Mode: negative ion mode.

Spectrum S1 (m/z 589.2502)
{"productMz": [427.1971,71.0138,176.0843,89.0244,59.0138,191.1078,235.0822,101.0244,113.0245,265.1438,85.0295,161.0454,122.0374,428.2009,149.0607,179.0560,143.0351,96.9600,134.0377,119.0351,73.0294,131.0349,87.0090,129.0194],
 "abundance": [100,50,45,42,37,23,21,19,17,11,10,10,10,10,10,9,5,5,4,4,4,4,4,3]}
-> Ion C27H41O14-, likely [M-H]- of C27H42O14; structure open. Confidence 0.96. Collision energy 27.5.
Peaks: 59.0138: C2H3O2- | 71.0138: C3H3O2- | 85.0295: C4H5O2- | 89.0244: C3H5O3- | 101.0244: C4H5O3- | 113.0245: C5H5O3- | 143.0351: C6H7O4- | 149.0607: C9H9O2- | 161.0454: C6H9O5- | 176.0843: C11H12O2-• | 179.0560: C6H11O6- | 191.1078: C12H15O2- | 235.0822: C9H15O7-

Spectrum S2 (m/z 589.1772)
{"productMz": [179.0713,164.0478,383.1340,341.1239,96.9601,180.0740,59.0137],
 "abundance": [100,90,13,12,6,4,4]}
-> Ion C25H33O16-, likely [M-H]- of C25H34O16; structure open. Class: Organooxygen compounds. Confidence 0.88. Collision energy 27.5.
Peaks: 59.0137: C2H3O2- | 164.0478: C9H8O3-• | 179.0713: C10H11O3-

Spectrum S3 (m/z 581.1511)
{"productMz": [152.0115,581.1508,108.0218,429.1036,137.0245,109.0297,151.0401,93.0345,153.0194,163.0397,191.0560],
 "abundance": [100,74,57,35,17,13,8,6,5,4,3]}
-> Tentatively COc1ccc(C(=O)OCC2(O)COC(OC3C(Oc4ccc(O)c(C(=O)O)c4)OC(CO)C(O)C3O)C2O)cc1 or a related isomer (C26H30O15, [M-H]-). Confidence 0.51. Collision energy 27.5.
Possible structures for C26H30O15 [M-H]- (probability): COc1ccc(C(=O)OCC2(O)COC(OC3C(Oc4ccc(O)c(C(=O)O)c4)OC(CO)C(O)C3O)C2O)cc1 21% | not listed 79%
Peaks: 93.0345: C6H5O- | 108.0218: C6H4O2-• | 109.0297: C6H5O2- | 137.0245: C7H5O3- | 151.0401: C8H7O3- | 152.0115: C7H4O4-• | 153.0194: C7H5O4- | 163.0397: C9H7O3- | 581.1508: C26H29O15- precursor

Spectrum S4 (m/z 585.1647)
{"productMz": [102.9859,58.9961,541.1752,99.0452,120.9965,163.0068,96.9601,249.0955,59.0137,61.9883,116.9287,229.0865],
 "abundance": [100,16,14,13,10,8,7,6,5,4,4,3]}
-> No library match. No confident formula. Neutral losses: CO2 to 541.1752. Small ions: 99.0452 C5H7O2-, 59.0137 C2H3O2-. Collision energy 27.5.

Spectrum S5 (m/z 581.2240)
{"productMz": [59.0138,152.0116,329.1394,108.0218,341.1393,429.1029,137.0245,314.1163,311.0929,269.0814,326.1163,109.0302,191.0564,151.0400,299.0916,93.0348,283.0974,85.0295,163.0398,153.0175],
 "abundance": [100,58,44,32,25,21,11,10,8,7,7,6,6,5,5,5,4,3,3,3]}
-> Tentative composition C28H37O13-. Confidence 0.83. Collision energy 27.5.
Peaks: 59.0138: C2H3O2- | 93.0348: C6H5O- | 108.0218: C6H4O2-• | 109.0302: C6H5O2- | 137.0245: C7H5O3- | 151.0400: C8H7O3- | 152.0116: C7H4O4-• | 191.0564: C7H11O6- | 311.0929: C18H15O5- | 314.1163: C18H18O5-• | 329.1394: C19H21O5-

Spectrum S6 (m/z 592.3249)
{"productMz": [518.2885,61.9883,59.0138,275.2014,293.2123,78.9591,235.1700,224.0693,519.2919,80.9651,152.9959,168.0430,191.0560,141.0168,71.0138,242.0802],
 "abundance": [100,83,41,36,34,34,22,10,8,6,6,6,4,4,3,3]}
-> Ion formula C28H51NO10P-; adduct and structure open. Confidence 0.97. Collision energy 27.5.
Peaks: 59.0138: C2H3O2- | 78.9591: O3P- | 152.9959: C3H6O5P- | 168.0430: C4H11NO4P- | 224.0693: C7H15NO5P- | 293.2123: C18H29O3-

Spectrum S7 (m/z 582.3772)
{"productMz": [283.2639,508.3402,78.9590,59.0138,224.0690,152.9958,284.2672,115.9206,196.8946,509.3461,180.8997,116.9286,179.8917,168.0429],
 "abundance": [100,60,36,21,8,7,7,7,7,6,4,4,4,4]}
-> A weak lead: LPC 18:0, C26H54NO7P, [M+CH3COO]-. Collision energy 27.5.

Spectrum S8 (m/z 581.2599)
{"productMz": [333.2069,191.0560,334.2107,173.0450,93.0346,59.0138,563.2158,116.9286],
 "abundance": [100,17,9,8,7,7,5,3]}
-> Tentative composition C29H41O12-. Collision energy 27.5.

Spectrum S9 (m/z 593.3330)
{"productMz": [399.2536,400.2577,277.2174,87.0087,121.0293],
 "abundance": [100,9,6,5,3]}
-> Tentative composition C32H49O10-. Collision energy 27.5.

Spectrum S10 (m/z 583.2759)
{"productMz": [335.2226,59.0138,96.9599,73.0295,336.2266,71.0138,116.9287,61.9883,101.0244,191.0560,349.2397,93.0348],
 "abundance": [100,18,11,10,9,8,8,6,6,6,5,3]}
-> Ion C29H43O12-, likely [M-H]- of C29H44O12; structure open. Collision energy 27.5.

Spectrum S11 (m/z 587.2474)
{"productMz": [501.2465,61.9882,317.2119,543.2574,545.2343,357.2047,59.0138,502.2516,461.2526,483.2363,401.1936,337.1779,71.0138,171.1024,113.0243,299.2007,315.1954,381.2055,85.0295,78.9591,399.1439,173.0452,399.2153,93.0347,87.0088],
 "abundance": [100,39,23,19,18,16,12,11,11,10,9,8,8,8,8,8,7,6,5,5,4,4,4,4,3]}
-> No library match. No confident formula. Small ions: 113.0243 C5H5O3-, 85.0295 C4H5O2-, 71.0138 C3H3O2-, 59.0138 C2H3O2-. Collision energy 27.5.

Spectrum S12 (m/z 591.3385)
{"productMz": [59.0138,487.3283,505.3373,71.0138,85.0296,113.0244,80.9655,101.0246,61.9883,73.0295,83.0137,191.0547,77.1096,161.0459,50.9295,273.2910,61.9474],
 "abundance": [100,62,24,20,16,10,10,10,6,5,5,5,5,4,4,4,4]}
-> Ion C29H51O12-, likely [M-H]- of C29H52O12; structure open. Confidence 0.89. Collision energy 27.5.
Peaks: 59.0138: C2H3O2- | 71.0138: C3H3O2- | 73.0295: C3H5O2- | 83.0137: C4H3O2- | 85.0296: C4H5O2- | 101.0246: C4H5O3- | 113.0244: C5H5O3- | 161.0459: C6H9O5- | 487.3283: C26H47O8-

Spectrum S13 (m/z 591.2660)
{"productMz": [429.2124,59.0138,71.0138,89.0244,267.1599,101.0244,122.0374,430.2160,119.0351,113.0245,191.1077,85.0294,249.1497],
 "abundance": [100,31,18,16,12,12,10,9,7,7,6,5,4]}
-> Ion C27H43O14-, likely [M-H]- of C27H44O14; structure open. Collision energy 27.5.

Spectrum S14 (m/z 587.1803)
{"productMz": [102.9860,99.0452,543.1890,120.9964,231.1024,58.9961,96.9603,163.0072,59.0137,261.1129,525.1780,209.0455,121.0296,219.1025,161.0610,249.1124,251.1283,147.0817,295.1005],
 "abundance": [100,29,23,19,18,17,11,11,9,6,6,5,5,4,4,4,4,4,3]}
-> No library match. No confident formula. Small ions: 121.0296 C7H5O2-, 99.0452 C5H7O2-, 59.0137 C2H3O2-. Collision energy 27.5.

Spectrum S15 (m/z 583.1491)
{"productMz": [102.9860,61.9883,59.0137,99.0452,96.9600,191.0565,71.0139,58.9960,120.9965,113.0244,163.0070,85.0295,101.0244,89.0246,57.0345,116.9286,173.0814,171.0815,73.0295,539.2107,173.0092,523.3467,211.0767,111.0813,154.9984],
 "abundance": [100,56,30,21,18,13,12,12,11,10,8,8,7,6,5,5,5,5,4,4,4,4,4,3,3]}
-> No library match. No confident formula. Small ions: 113.0244 C5H5O3-, 101.0244 C4H5O3-, 99.0452 C5H7O2-, 89.0246 C3H5O3-, 85.0295 C4H5O2-, 71.0139 C3H3O2-, 59.0137 C2H3O2-, 57.0345 C3H5O-. Collision energy 27.5.

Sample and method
Species named by the depositors: Helianthus annuus
Mass spectrometer: Q Exactive
Data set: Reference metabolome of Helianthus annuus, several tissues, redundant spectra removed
